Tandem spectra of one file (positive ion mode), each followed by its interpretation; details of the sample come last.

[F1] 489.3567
(57.0704 49)(C4H9+) (69.0702 31)(C5H9+) (81.0700 25)(C6H9+) (83.0857 28)(C6H11+) (89.0599 79) (95.0859 34)(C7H11+) (97.1013 23)(C7H13+) (109.1013 28)(C8H13+) (133.0857 41) (201.1485 24)(C11H21O3+) (309.2781 56)(C20H37O2+) (471.3465 100)(C30H47O4+ (loss of H2O)) (472.3519 42) (489.3572 25)(C30H49O5+ precursor)
Interpretation: Ion formula probably C30H49O5+. (p = 0.81). Elutes at 5.2 min.

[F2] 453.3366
(57.0704 43)(C4H9+) (59.0496 76)(C3H7O+) (71.0859 45)(C5H11+) (85.1013 25)(C6H13+) (89.0599 60) (95.0855 16)(C7H11+) (103.0754 77)(C5H11O2+) (133.0859 29) (147.1017 27)(C7H15O3+) (253.1640 27) (340.2763 68)(C24H36O+•) (341.2801 18) (435.3224 21) (453.3369 100)(C30H45O3+ precursor)
Interpretation: Composition C30H45O3+; not identified further. This scan alone may not settle the call. (p = 0.94). Elutes at 5.2 min.

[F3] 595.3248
(57.0704 30)(C4H9+) (71.0131 9)(C3H3O2+) (89.0235 42)(C3H5O3+) (98.9843 8)(H4O4P+) (99.0078 71)(C4H3O3+) (117.0184 9)(C4H5O4+) (152.9949 20)(C3H6O5P+) (155.0703 9)(C8H11O3+) (162.9792 19)(C4H4O5P+) (173.0810 6)(C8H13O4+) (180.9898 100)(C4H6O6P+) (237.0525 11)(C8H14O6P+) (283.2628 5)(C18H35O2+) (409.1262 8)(C16H26O10P+)
Interpretation: Ion formula probably C28H52O11P+. (p = 0.65). Elutes at 5.2 min.

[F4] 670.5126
(71.0859 4)(C5H11+) (87.0442 4)(C4H7O2+) (89.0598 23)(C4H9O2+) (133.0859 13)(C6H13O3+) (283.2629 100)(C18H35O2+) (284.2662 18)
Interpretation: Tentatively CCCCCCCCCCCCCCCC(=O)OCCOCCOCCOCCOCCOCCOCCOCCOCCO or a related isomer (C34H68O11, [M+NH4]+). Likely class: Fatty Acyls. (p = 0.70). Elutes at 5.2 min.
Ranked candidates for C34H68O11 [M+NH4]+: CCCCCCCCCCCCCCCC(=O)OCCOCCOCCOCCOCCOCCOCCOCCOCCO, p=0.70 | other, p=0.30

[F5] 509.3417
(57.0704 33)(C4H9+) (71.0859 31)(C5H11+) (73.0288 8)(C3H5O2+) (73.0651 10)(C4H9O+) (81.0701 8)(C6H9+) (85.1014 21)(C6H13+) (89.0598 100) (95.0855 6)(C7H11+) (97.1012 6)(C7H13+) (117.0912 9)(C6H13O2+) (133.0860 51) (177.1124 12) (283.1750 25)(C12H27O7+) (509.3401 42)(C27H50NaO7+ precursor)
Interpretation: Ion formula probably C27H50NaO7+. Elutes at 5.3 min.

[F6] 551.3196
(57.0704 7)(C4H9+) (71.0860 6)(C5H11+) (85.1013 5)(C6H13+) (89.0598 8)(C4H9O2+) (95.0856 4)(C7H11+) (103.0392 5)(C4H7O3+) (133.0860 4)(C6H13O3+) (283.2630 100)(C18H35O2+) (449.2521 11) (477.2466 8)(C24H38NaO8+ (loss of C4H10O)) (551.3192 73)(C28H48NaO9+ precursor)
Interpretation: Likely formula C28H48O9 ([M+Na]+, ion C28H48NaO9+). (p = 0.75). Elutes at 5.2 min.

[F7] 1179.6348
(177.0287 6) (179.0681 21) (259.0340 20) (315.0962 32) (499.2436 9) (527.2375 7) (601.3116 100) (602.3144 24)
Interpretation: Composition C56H102NaO20P2+; not identified further. This ion alone may not settle the call. Much of the strong signal is not assigned to this ion. Elutes at 5.1 min.

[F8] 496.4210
(57.0704 48)(C4H9+) (59.0496 44)(C3H7O+) (71.0859 47)(C5H11+) (81.0701 13)(C6H9+) (83.0859 12)(C6H11+) (85.1014 38)(C6H13+) (89.0598 100) (103.0755 54)(C5H11O2+) (133.0860 54) (147.1017 17)(C7H15O3+) (177.1125 16) (277.2162 12) (283.1754 13)(C12H27O7+) (443.3519 15)
Interpretation: Ion formula probably C26H58NO7+. (p = 0.52). Elutes at 5.1 min.
Ranked candidates for C26H54O7 [M+NH4]+: CCCCCCCCCCCCCOCCOCCOCCOCCOCCOCCOC, p=0.22 | 3,6,9,12,15,18-Hexaoxadotriacontan-1-ol, CCCCCCCCCCCCCCOCCOCCOCCOCCOCCOCCO, p=0.04 | other, p=0.74

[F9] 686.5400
(57.0704 29)(C4H9+) (59.0496 13)(C3H7O+) (59.0609 15) (71.0859 37)(C5H11+) (73.0286 23)(C3H5O2+) (81.0701 13)(C6H9+) (83.0857 11)(C6H11+) (85.1014 20)(C6H13+) (87.0443 18)(C4H7O2+) (89.0598 100)(C4H9O2+) (133.0860 61)(C6H13O3+) (138.0550 16) (177.1122 18)(C8H17O4+) (447.3463 11)
Interpretation: Tentatively CCCCCCCCCCCCCCCOCCOCCOCCOCCOCCOCCOCCOCCOCCOCCO or a related isomer (C35H72O11, [M+NH4]+). Likely class: Organooxygen compounds. (p = 0.52). Elutes at 5.3 min.
Ranked candidates for C35H72O11 [M+NH4]+: CCCCCCCCCCCCCCCOCCOCCOCCOCCOCCOCCOCCOCCOCCOCCO, p=0.40 | other, p=0.60

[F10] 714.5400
(57.0704 7)(C4H9+) (71.0859 7)(C5H11+) (85.1013 4)(C6H13+) (87.0442 5)(C4H7O2+) (89.0599 28)(C4H9O2+) (133.0860 16)(C6H13O3+) (283.2629 100)(C18H35O2+) (284.2662 18)
Interpretation: Likely CCCCCCCCCCCCCCCC(=O)OCCOCCOCCOCCOCCOCCOCCOCCOCCOCCO or a close isomer (C36H72O12, [M+NH4]+). Likely class: Fatty Acyls. (p = 0.72). Elutes at 5.2 min.
Ranked candidates for C36H72O12 [M+NH4]+: CCCCCCCCCCCCCCCC(=O)OCCOCCOCCOCCOCCOCCOCCOCCOCCOCCO, p=0.72 | other, p=0.28

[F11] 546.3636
(177.0548 26)(C10H9O3+) (179.0704 21)(C10H11O3+) (195.0654 10)(C10H11O4+) (205.0496 14)(C11H9O4+) (207.0654 22)(C11H11O4+) (223.0604 55)(C11H11O5+) (241.0708 8)(C11H13O6+) (251.0551 100)(C12H11O6+) (252.0584 12) (269.0656 41)(C12H13O7+) (279.1224 11)(C15H19O5+) (307.1171 13) (325.1281 44) (381.1913 20)
Interpretation: Likely formula C28H48O9 ([M+NH4]+, ion C28H52NO9+). (p = 0.88). Elutes at 5.2 min.

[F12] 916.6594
(81.0701 5)(C6H9+) (87.0442 9)(C4H7O2+) (89.0599 41)(C4H9O2+) (95.0857 4)(C7H11+) (133.0859 26)(C6H13O3+) (177.1125 6)(C8H17O4+) (309.2783 100)(C20H37O2+) (310.2823 16)
Interpretation: Likely CCCCCCCCC=CCCCCCCCC(=O)OCCOCCOCCOCCOCCOCCOCCOCCOCCOCCOCCOCCOCCOCCO or a close isomer (C46H90O16, [M+NH4]+). (p = 0.74). Elutes at 5.2 min.
Ranked candidates for C46H90O16 [M+NH4]+: CCCCCCCCC=CCCCCCCCC(=O)OCCOCCOCCOCCOCCOCCOCCOCCOCCOCCOCCOCCOCCOCCO, p=0.74 | other, p=0.26

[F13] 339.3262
(57.0704 100)(C4H9+) (69.0702 66)(C5H9+) (71.0859 96)(C5H11+) (81.0701 70)(C6H9+) (83.0858 85)(C6H11+) (85.1014 60)(C6H13+) (95.0856 73)(C7H11+) (97.1013 50)(C7H13+) (107.0856 41)(C8H11+) (109.1013 41)(C8H13+) (121.1013 51)(C9H13+) (135.1171 55)(C10H15+) (163.1482 37)(C12H19+) (303.3037 36)(C22H39+ (loss of 2 H2O))
Interpretation: Tentatively 8-hydroxydocosanoic acid, CCCCCCCCCCCCCCC(O)CCCCCCC(=O)O or a related isomer (C22H44O3, [M+H-H2O]+). (p = 0.51). Elutes at 5.3 min.

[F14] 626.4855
(59.0497 4)(C3H7O+) (89.0598 16)(C4H9O2+) (133.0860 10)(C6H13O3+) (283.2629 100)(C18H35O2+) (284.2662 18)
Interpretation: Likely CCCCCCCCCCCCCCCC(=O)OCCOCCOCCOCCOCCOCCOCCOCCO or a close isomer (C32H64O10, [M+NH4]+). Likely class: Fatty Acyls. (p = 0.78). Elutes at 5.3 min.
Ranked candidates for C32H64O10 [M+NH4]+: CCCCCCCCCCCCCCCC(=O)OCCOCCOCCOCCOCCOCCOCCOCCO, p=0.78 | other, p=0.22

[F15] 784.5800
(69.0703 5)(C5H9+) (81.0701 4)(C6H9+) (89.0598 31)(C4H9O2+) (95.0857 4)(C7H11+) (133.0860 16)(C6H13O3+) (184.0735 27)(C9H12O4+•) (309.2783 100)(C20H37O2+) (310.2817 18)
Interpretation: Likely formula C40H78O13 ([M+NH4]+, ion C40H82NO13+). This scan alone may not settle the call. (p = 0.88). Elutes at 5.2 min.
Ranked candidates for C40H78O13 [M+NH4]+: CCCCCCCCC=CCCCCCCCC(=O)OCCOCCOCCOCCOCCOCCOCCOCCOCCOCCOCCO (in silico), p=0.16 | other, p=0.84

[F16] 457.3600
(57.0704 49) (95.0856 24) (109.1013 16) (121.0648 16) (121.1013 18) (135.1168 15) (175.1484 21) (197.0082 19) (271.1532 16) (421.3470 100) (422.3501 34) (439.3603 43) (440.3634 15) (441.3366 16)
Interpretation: Fragments with one fitting formula: 135.1168 C10H15+, 121.1013 C9H13+, 109.1013 C8H13+, 95.0856 C7H11+, 57.0704 C4H9+. Elutes at 5.1 min.

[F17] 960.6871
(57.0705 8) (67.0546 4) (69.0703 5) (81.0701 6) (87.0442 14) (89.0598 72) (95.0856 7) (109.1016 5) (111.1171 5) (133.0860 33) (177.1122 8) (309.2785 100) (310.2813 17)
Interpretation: Fragments with one fitting formula: 95.0856 C7H11+, 89.0598 C4H9O2+, 87.0442 C4H7O2+, 81.0701 C6H9+, 57.0705 C4H9+. Possible markers: 89.0598 (polyethylene glycol unit). Elutes at 5.2 min.

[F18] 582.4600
(89.0598 11)(C4H9O2+) (133.0860 7)(C6H13O3+) (283.2630 100)(C18H35O2+) (284.2663 19)
Interpretation: Likely CCCCCCCCCCCCCCCC(=O)OCCOCCOCCOCCOCCOCCOCCO or a close isomer (C30H60O9, [M+NH4]+). (p = 0.71). Elutes at 5.3 min.
Ranked candidates for C30H60O9 [M+NH4]+: CCCCCCCCCCCCCCCC(=O)OCCOCCOCCOCCOCCOCCOCCO, p=0.71 | other, p=0.29

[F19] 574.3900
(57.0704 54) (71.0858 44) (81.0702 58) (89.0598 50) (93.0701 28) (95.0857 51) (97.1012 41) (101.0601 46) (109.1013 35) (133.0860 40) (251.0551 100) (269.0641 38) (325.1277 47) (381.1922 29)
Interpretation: Formula candidates: C30H57NO7P+ (100% of fragment height). Fragments with one fitting formula: 109.1013 C8H13+, 97.1012 C7H13+, 95.0857 C7H11+, 93.0701 C7H9+, 89.0598 C4H9O2+, 81.0702 C6H9+, 71.0858 C5H11+, 57.0704 C4H9+. Possible markers: 89.0598 (polyethylene glycol unit). Elutes at 5.2 min.

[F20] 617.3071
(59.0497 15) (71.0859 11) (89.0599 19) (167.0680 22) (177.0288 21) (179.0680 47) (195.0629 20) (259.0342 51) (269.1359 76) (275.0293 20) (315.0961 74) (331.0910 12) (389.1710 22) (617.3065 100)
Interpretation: Fragments with one fitting formula: 89.0599 C4H9O2+, 71.0859 C5H11+, 59.0497 C3H7O+. Possible markers: 89.0599 (polyethylene glycol unit). Elutes at 5.2 min.

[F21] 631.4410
(57.0703 24)(C4H9+) (59.0497 28)(C3H7O+) (69.0703 15)(C5H9+) (71.0860 24)(C5H11+) (81.0701 14)(C6H9+) (85.1014 13)(C6H13+) (87.0442 18)(C4H7O2+) (89.0599 43)(C4H9O2+) (95.0857 15)(C7H11+) (109.1013 14)(C8H13+) (133.0862 24)(C6H13O3+) (319.2241 29) (335.2195 13) (631.4434 100)(C32H64NaO10+ precursor)
Interpretation: Likely CCCCCCCCCCCCCCCC(=O)OCCOCCOCCOCCOCCOCCOCCOCCO or a close isomer (C32H64O10, [M+Na]+). Likely class: Fatty Acyls. This ion alone may not settle the call. (p = 0.73). Elutes at 5.2 min.

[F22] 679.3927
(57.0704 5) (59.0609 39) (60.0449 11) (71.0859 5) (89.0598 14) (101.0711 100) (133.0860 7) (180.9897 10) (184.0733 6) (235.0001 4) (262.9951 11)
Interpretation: Fragments with one fitting formula: 101.0711 C4H9N2O+, 89.0598 C4H9O2+, 71.0859 C5H11+, 60.0449 C2H6NO+, 59.0609 C2H7N2+, 57.0704 C4H9+. Elutes at 5.1 min.

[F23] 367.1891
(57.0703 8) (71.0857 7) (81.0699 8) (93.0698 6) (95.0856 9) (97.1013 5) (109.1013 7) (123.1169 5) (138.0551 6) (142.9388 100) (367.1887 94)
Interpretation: Ion formula probably C16H32O7P+. This spectrum alone may not be enough to confirm it. Elutes at 5.3 min.

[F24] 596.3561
(57.0704 7)(C4H9+) (152.9948 14)(C3H6O5P+) (162.9792 17)(C4H4O5P+) (180.9898 100)(C4H6O6P+) (219.0055 12)(C7H8O6P+) (235.0004 35)(C7H8O7P+) (237.0524 17)(C8H14O6P+) (244.9845 14)(C8H6O7P+) (262.9950 86)(C8H8O8P+) (293.1143 8)(C12H22O6P+) (319.0576 16)(C12H16O8P+) (375.1205 10) (393.1315 7) (449.1937 17)
Interpretation: Ion formula probably C28H55NO10P+. (p = 0.64). Elutes at 5.1 min.

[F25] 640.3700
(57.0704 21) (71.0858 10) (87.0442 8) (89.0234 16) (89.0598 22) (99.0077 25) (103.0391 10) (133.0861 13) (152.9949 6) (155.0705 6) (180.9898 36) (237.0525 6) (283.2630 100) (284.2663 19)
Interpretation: Fragments with one fitting formula: 103.0391 C4H7O3+, 99.0077 C4H3O3+, 89.0598 C4H9O2+, 89.0234 C3H5O3+, 87.0442 C4H7O2+, 71.0858 C5H11+, 57.0704 C4H9+. Possible markers: 89.0598 (polyethylene glycol unit). Elutes at 5.2 min.

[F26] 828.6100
(69.0703 4)(C5H9+) (87.0442 4)(C4H7O2+) (89.0598 33)(C4H9O2+) (133.0860 19)(C6H13O3+) (177.1124 5)(C8H17O4+) (309.2783 100)(C20H37O2+) (310.2817 19)
Interpretation: Tentatively CCCCCCCCC=CCCCCCCCC(=O)OCCOCCOCCOCCOCCOCCOCCOCCOCCOCCOCCOCCO or a related isomer (C42H82O14, [M+NH4]+). (p = 0.69). Elutes at 5.2 min.
Ranked candidates for C42H82O14 [M+NH4]+: CCCCCCCCC=CCCCCCCCC(=O)OCCOCCOCCOCCOCCOCCOCCOCCOCCOCCOCCOCCO, p=0.69 | other, p=0.31

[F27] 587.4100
(57.0704 44)(C4H9+) (59.0497 44)(C3H7O+) (59.0609 36) (69.0703 33)(C5H9+) (71.0857 39)(C5H11+) (81.0701 47)(C6H9+) (85.1014 31)(C6H13+) (87.0443 46)(C4H7O2+) (89.0598 48)(C4H9O2+) (95.0853 49)(C7H11+) (133.0860 32)(C6H13O3+) (171.0289 31)(C7H7O5+) (199.0236 33) (587.4153 100)(C30H60NaO9+ precursor)
Interpretation: Tentatively CCCCCCCCCCCCCCCC(=O)OCCOCCOCCOCCOCCOCCOCCO or a related isomer (C30H60O9, [M+Na]+). This ion alone may not settle the call. (p = 0.63). Elutes at 5.3 min.

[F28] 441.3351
(59.0497 5)(C3H7O+) (69.0702 6)(C5H9+) (81.0701 7)(C6H9+) (95.0856 13)(C7H11+) (107.0857 5)(C8H11+) (109.1013 8)(C8H13+) (121.1013 8)(C9H13+) (123.1168 6)(C9H15+) (285.1847 14)(C19H25O2+) (340.2762 12)(C24H36O+•) (341.2837 15)(C24H37O+) (423.3260 100)(C29H43O2+ (loss of H2O)) (424.3293 33) (441.3349 46)(C29H45O3+ precursor)
Interpretation: Likely formula C29H44O3 ([M+H]+, ion C29H45O3+). (p = 0.87). Elutes at 5.2 min.

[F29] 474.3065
(57.0704 22)(C4H9+) (59.0497 6)(C3H7O+) (95.0855 6)(C7H11+) (151.0026 24) (169.0132 100)(C7H5O5+) (170.0166 6) (197.0081 71)(C8H5O6+) (215.0187 12)(C8H7O7+) (225.0758 11)(C11H13O5+) (253.0703 14)(C12H13O6+) (271.0811 8) (281.1381 14) (309.1324 8) (327.1431 8)
Interpretation: Likely formula C24H40O8 ([M+NH4]+, ion C24H44NO8+). Likely class: Carboxylic acids and derivatives. This scan alone may not settle the call. (p = 0.89). Elutes at 5.2 min.
Ranked candidates for C24H40O8 [M+NH4]+: CC(C)COC(=O)C1C(C(=O)OCC(C)C)C(C(=O)OCC(C)C)C1C(=O)OCC(C)C, p=0.11 | CCCCOC(=O)C1C(C(=O)OCCCC)C(C(=O)OCCCC)C1C(=O)OCCCC (in silico), p=0.04 | other, p=0.85

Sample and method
Source: Homo sapiens
MS platform: Q Exactive
Time: day 4
Extract: ethanol-water (9:1)
Method: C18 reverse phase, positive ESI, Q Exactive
Tags: SEED, untargeted metabolomics, fecal
